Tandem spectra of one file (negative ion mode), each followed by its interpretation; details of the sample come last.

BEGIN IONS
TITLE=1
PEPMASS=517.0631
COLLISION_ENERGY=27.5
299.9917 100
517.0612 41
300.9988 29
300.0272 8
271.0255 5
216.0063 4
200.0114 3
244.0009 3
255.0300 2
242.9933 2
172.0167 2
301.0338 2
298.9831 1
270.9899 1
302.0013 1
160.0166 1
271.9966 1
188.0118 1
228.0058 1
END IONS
Ion C23H17O14-, likely [M-H]- of C23H18O14; structure open. Likely class: Tannins.

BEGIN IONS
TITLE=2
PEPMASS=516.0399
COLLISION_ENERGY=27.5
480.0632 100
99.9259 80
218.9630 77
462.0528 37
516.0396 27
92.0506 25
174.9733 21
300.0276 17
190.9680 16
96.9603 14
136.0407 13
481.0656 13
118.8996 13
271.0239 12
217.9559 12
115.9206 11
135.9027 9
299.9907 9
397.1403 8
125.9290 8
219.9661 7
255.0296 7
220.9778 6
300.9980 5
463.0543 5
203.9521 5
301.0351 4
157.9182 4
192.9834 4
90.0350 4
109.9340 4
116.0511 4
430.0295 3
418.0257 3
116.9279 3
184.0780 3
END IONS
Precursor loses HCl to 480.0632. Low-mass fragments fit 92.0506 C6H6N-.

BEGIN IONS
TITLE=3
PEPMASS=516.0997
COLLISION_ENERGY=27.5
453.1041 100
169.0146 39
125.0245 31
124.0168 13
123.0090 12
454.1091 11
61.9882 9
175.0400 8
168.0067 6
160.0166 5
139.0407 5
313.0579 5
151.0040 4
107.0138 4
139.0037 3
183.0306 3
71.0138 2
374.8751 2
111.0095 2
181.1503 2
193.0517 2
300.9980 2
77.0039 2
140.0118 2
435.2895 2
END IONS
Best ion formula, uncertain: C20H22NO15-.

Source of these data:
Organism listed for the study: Persicaria chinensis
Acquired on: Q Exactive
Title: Reference metabolome of Persicaria chinensis, several tissues, redundant spectra removed
